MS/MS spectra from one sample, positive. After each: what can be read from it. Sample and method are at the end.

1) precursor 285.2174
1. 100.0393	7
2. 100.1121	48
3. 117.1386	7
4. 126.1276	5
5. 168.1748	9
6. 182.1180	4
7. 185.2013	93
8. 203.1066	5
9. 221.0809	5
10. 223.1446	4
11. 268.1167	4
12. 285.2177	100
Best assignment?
Ranked ion formulas (unconfirmed): C15H29N2O3+, score 0.64. The first would be C15H28N2O3 as [M+H]+. Assuming C15H29N2O3+: assigned ions: 223.1446 C12H19N2O2+, 185.2013 C11H25N2+, 182.1180 C10H16NO2+, 168.1748 C11H22N+, 126.1276 C8H16N+, 117.1386 C6H17N2+, 100.1121 C6H14N+, 100.0393 C4H6NO2+. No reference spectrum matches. It comes off at 3.2 min.

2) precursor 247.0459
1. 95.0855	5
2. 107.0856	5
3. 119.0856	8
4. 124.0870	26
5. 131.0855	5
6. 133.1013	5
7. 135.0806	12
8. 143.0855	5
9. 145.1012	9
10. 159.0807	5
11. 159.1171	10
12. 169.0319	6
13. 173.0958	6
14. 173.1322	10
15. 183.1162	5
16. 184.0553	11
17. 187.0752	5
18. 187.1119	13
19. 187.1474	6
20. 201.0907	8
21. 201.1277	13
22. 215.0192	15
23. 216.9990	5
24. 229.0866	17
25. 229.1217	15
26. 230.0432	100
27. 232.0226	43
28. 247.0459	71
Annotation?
Tentative composition C10H15O3S2+. This spectrum alone may not be enough to confirm it. Confidence 0.58. It comes off at 6.6 min.
Peak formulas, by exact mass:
m/z 95.0855 C7H11+
m/z 107.0856 C8H11+
m/z 119.0856 C9H11+
m/z 131.0855 C10H11+
m/z 133.1013 C10H13+
m/z 135.0806 C9H11O+
m/z 169.0319 C8H9O2S+ loss of C2H6OS
m/z 184.0553 C9H12O2S+•
m/z 215.0192 C9H11O2S2+ loss of CH4O
m/z 216.9990 C8H9O3S2+ loss of C2H6
m/z 230.0432 C10H14O2S2+•
m/z 232.0226 C9H12O3S2+•
m/z 247.0459 C10H15O3S2+ (precursor)

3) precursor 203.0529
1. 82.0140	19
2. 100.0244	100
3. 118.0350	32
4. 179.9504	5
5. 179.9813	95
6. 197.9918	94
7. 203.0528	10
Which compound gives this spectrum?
Tentative composition C6H12NaO6+. This spectrum alone may not be enough to confirm it. Much of the strong signal is not assigned to this ion. It comes off at 0.8 min.

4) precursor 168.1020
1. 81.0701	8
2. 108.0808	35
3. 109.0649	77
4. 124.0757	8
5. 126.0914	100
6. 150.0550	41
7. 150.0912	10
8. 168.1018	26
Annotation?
Ion C9H14NO2+, likely [M+H]+ of C9H13NO2; structure open. Confidence 0.81. It comes off at 3.2 min.
Peak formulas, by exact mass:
m/z 81.0701 C6H9+ loss of C3H5NO2
m/z 108.0808 C7H10N+ loss of C2H4O2
m/z 109.0649 C7H9O+ loss of C2H5NO
m/z 124.0757 C7H10NO+ loss of C2H4O
m/z 126.0914 C7H12NO+ loss of C2H2O
m/z 150.0912 C9H12NO+ loss of H2O
m/z 168.1018 C9H14NO2+ (precursor)

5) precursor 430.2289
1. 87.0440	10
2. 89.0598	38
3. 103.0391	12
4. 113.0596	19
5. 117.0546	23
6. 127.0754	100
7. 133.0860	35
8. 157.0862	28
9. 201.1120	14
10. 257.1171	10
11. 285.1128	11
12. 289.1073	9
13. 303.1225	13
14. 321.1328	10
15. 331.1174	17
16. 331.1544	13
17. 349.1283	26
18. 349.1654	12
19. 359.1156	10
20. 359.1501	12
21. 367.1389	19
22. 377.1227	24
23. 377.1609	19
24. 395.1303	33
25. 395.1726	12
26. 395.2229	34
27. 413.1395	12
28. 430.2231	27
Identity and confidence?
Tentatively COC(=O)COCCOCCOCCOCCOCCOCCOCC(=O)O or a related isomer (C17H32O11, [M+NH4]+). Likely class: Carboxylic acids and derivatives. This scan alone may not settle the call. Confidence 0.50. It comes off at 4.5 min.
Ranked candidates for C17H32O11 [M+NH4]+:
COC(=O)COCCOCCOCCOCCOCCOCCOCC(=O)O 0.39
something else 0.61
Peak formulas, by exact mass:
m/z 87.0440 C4H7O2+
m/z 89.0598 C4H9O2+
m/z 103.0391 C4H7O3+
m/z 113.0596 C6H9O2+
m/z 117.0546 C5H9O3+
m/z 127.0754 C7H11O2+
m/z 133.0860 C6H13O3+
m/z 157.0862 C8H13O3+
m/z 201.1120 C10H17O4+

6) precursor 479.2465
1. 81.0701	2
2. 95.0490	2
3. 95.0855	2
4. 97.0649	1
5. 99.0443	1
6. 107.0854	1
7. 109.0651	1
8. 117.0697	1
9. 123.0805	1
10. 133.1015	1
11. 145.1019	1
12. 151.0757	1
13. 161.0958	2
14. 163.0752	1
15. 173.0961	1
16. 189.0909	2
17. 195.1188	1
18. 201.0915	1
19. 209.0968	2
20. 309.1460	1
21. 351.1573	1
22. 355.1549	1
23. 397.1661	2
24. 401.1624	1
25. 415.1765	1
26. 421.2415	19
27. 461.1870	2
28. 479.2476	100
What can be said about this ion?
Tentative composition C20H40NaO11+. Another ion of the same compound would help confirm this. Confidence 0.70. It comes off at 5.1 min.
Peak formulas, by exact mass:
m/z 81.0701 C6H9+
m/z 95.0490 C6H7O+
m/z 95.0855 C7H11+
m/z 97.0649 C6H9O+
m/z 99.0443 C5H7O2+
m/z 107.0854 C8H11+
m/z 109.0651 C7H9O+
m/z 117.0697 C9H9+
m/z 133.1015 C10H13+
m/z 145.1019 C11H13+
m/z 151.0757 C9H11O2+
m/z 161.0958 C11H13O+
m/z 163.0752 C10H11O2+
m/z 173.0961 C12H13O+
m/z 189.0909 C12H13O2+
m/z 201.0915 C13H13O2+
m/z 209.0968 C15H13O+
m/z 421.2415 C18H38NaO9+ loss of C2H2O2
m/z 479.2476 C20H40NaO11+ (precursor)

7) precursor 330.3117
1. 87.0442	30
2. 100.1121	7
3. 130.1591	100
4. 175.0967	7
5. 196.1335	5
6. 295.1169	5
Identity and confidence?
Tentative composition C18H40N3O2+. Confidence 0.66. It comes off at 3.1 min.
Peak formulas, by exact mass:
m/z 87.0442 C4H7O2+
m/z 100.1121 C6H14N+
m/z 130.1591 C8H20N+

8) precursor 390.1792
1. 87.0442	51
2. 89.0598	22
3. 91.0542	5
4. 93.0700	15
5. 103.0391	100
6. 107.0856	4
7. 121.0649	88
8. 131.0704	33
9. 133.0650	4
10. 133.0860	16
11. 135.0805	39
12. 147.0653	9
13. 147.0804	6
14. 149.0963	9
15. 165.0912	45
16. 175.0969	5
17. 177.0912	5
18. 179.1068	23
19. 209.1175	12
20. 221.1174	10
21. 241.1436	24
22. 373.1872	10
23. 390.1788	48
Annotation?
Ion C21H25N3NaO3+, likely [M+Na]+ of C21H25N3O3; structure open. Another ion of the same compound would help confirm this. Confidence 0.74. It comes off at 6.8 min.
Peak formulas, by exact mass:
m/z 87.0442 C4H7O2+
m/z 91.0542 C7H7+
m/z 93.0700 C7H9+
m/z 103.0391 C4H7O3+
m/z 107.0856 C8H11+
m/z 121.0649 C8H9O+
m/z 131.0704 C6H11O3+
m/z 133.0650 C9H9O+
m/z 135.0805 C9H11O+
m/z 147.0804 C10H11O+
m/z 149.0963 C10H13O+
m/z 165.0912 C10H13O2+
m/z 177.0912 C11H13O2+
m/z 179.1068 C11H15O2+
m/z 209.1175 C12H17O3+
m/z 221.1174 C13H17O3+
m/z 241.1436 C14H20NNaO+•
m/z 390.1788 C21H25N3NaO3+ (precursor)

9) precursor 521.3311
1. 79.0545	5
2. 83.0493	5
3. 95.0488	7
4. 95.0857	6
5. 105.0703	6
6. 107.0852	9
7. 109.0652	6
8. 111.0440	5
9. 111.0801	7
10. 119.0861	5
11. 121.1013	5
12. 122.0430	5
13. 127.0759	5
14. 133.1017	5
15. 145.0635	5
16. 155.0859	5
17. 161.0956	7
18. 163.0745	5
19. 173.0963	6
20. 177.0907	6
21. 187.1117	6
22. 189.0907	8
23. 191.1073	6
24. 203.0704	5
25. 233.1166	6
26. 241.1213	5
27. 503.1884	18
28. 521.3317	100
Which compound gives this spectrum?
Tentative composition C25H46N4NaO6+. Another ion of the same compound would help confirm this. Confidence 0.59. It comes off at 5.4 min.
Peak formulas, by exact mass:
m/z 79.0545 C6H7+
m/z 83.0493 C5H7O+
m/z 95.0488 C6H7O+
m/z 95.0857 C7H11+
m/z 105.0703 C8H9+
m/z 107.0852 C8H11+
m/z 109.0652 C7H9O+
m/z 111.0440 C6H7O2+
m/z 111.0801 C7H11O+
m/z 119.0861 C9H11+
m/z 121.1013 C9H13+
m/z 127.0759 C7H11O2+
m/z 133.1017 C10H13+
m/z 145.0635 C8H7N3+•
m/z 155.0859 C12H11+
m/z 161.0956 C11H13O+
m/z 173.0963 C12H13O+
m/z 177.0907 C11H13O2+
m/z 187.1117 C13H15O+
m/z 189.0907 C12H13O2+
m/z 191.1073 C12H15O2+
m/z 203.0704 C12H11O3+
m/z 233.1166 C14H17O3+
m/z 241.1213 C14H15N3O+•
m/z 521.3317 C25H46N4NaO6+ (precursor)

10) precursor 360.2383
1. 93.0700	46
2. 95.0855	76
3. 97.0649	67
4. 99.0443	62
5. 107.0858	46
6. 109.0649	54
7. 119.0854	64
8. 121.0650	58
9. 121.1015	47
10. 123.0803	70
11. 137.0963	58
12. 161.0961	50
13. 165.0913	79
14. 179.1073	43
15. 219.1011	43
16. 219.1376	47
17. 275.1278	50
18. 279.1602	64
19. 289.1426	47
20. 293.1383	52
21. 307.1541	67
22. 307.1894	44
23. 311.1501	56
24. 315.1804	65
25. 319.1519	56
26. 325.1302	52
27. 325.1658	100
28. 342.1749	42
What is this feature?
Tentative composition C18H34NO6+. This spectrum alone may not be enough to confirm it. Confidence 0.62. It comes off at 6.5 min.
Peak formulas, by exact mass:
m/z 93.0700 C7H9+
m/z 95.0855 C7H11+
m/z 97.0649 C6H9O+
m/z 99.0443 C5H7O2+
m/z 107.0858 C8H11+
m/z 109.0649 C7H9O+
m/z 119.0854 C9H11+
m/z 121.0650 C8H9O+
m/z 121.1015 C9H13+
m/z 137.0963 C9H13O+
m/z 161.0961 C11H13O+
m/z 165.0913 C10H13O2+
m/z 179.1073 C11H15O2+
m/z 279.1602 C16H23O4+ loss of C2H11NO2
m/z 315.1804 C16H27O6+ loss of C2H7N

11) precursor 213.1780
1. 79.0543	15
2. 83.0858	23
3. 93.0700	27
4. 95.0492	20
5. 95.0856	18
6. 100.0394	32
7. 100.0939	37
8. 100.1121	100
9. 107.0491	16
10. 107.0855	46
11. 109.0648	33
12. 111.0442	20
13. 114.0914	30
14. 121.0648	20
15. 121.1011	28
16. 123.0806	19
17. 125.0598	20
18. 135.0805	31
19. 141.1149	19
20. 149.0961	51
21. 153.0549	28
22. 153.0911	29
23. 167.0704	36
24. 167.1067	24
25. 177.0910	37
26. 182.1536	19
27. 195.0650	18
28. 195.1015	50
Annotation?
No confident formula. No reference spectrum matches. It comes off at 3.5 min.

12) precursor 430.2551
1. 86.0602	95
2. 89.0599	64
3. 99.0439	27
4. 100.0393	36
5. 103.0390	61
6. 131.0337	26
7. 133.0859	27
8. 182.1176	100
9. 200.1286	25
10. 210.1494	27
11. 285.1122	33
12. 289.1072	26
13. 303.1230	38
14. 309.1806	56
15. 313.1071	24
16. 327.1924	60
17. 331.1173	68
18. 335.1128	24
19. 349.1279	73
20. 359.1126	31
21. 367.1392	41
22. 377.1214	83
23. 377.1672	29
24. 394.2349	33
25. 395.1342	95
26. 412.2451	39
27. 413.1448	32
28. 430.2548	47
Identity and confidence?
Tentative composition C20H36N3O7+. Confidence 0.56. It comes off at 3.9 min.
Peak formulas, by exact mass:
m/z 86.0602 C4H8NO+
m/z 89.0599 C4H9O2+
m/z 99.0439 C5H7O2+
m/z 100.0393 C4H6NO2+
m/z 103.0390 C4H7O3+
m/z 131.0337 C5H7O4+
m/z 133.0859 C6H13O3+
m/z 182.1176 C10H16NO2+
m/z 200.1286 C10H18NO3+
m/z 210.1494 C12H20NO2+
m/z 309.1806 C16H25N2O4+
m/z 327.1924 C16H27N2O5+
m/z 394.2349 C20H32N3O5+ loss of 2 H2O
m/z 412.2451 C20H34N3O6+ loss of H2O
m/z 430.2548 C20H36N3O7+ (precursor)

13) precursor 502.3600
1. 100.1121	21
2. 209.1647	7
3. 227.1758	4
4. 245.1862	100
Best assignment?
By mass alone: 100.1121 C6H14N+. No confident formula. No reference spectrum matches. It comes off at 2.1 min.

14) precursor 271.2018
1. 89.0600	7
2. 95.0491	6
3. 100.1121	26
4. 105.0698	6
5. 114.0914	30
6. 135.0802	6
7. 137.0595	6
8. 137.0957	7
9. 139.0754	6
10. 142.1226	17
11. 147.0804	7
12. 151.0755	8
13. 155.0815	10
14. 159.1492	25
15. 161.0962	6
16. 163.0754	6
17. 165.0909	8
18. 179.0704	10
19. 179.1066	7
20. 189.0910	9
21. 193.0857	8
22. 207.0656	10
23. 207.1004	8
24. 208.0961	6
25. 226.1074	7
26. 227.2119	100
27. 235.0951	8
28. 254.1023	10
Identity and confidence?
Mass differences fit CO2 to 227.2119. By mass alone: 159.1492 C8H19N2O+, 155.0815 C7H11N2O2+, 142.1226 C8H16NO+, 135.0802 C9H11O+, 114.0914 C6H12NO+, 105.0698 C8H9+, 100.1121 C6H14N+, 95.0491 C6H7O+, 89.0600 C4H9O2+. Ranked ion formulas (unconfirmed): C14H27N2O3+, score 0.37. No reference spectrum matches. It comes off at 3.1 min.

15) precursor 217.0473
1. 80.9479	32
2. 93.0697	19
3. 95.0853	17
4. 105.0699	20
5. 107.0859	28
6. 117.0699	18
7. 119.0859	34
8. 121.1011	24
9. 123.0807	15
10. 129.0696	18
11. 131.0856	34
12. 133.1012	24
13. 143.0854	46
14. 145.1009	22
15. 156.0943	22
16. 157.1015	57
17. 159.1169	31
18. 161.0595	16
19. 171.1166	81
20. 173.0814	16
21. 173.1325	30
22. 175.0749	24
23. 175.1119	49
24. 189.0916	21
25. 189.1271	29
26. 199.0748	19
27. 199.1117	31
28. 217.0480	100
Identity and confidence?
By mass alone: 129.0696 C10H9+, 117.0699 C9H9+, 105.0699 C8H9+, 93.0697 C7H9+. No confident formula. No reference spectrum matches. It comes off at 7.0 min.

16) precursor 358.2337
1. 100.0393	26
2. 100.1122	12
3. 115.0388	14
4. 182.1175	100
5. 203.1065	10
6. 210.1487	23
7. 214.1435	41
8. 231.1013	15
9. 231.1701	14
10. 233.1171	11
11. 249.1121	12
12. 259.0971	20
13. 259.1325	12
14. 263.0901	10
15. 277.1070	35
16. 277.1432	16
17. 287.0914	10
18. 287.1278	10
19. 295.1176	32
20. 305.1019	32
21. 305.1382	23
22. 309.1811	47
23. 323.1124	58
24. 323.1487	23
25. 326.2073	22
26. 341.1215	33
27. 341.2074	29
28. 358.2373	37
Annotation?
Composition C17H32N3O5+; not identified further. This scan alone may not settle the call. It comes off at 4.0 min.

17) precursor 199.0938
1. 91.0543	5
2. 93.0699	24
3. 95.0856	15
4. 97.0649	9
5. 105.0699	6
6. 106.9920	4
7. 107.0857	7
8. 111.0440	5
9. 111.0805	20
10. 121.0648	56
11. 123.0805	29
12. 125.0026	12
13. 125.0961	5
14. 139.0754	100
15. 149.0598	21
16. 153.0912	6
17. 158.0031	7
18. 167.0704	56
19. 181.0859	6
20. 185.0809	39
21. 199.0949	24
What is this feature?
No confident formula. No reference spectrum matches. It comes off at 5.3 min.

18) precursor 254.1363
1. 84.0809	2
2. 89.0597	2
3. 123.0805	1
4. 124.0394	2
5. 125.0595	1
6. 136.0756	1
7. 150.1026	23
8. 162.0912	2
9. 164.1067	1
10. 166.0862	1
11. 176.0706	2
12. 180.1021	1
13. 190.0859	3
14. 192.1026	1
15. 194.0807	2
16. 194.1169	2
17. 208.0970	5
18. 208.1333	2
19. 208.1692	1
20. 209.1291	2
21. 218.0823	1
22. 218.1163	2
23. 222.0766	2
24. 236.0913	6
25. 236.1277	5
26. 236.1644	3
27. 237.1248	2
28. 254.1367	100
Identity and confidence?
Composition C11H21NNaO4+; not identified further. Another ion of the same compound would help confirm this. It comes off at 3.1 min.

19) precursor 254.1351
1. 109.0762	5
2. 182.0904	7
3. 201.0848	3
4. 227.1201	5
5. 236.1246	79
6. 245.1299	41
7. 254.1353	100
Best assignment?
Mass differences fit H2O to 236.1246. No confident formula. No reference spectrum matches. It comes off at 4.7 min.

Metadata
Source given for the study: environmental samples
Instrument: Q Exactive
This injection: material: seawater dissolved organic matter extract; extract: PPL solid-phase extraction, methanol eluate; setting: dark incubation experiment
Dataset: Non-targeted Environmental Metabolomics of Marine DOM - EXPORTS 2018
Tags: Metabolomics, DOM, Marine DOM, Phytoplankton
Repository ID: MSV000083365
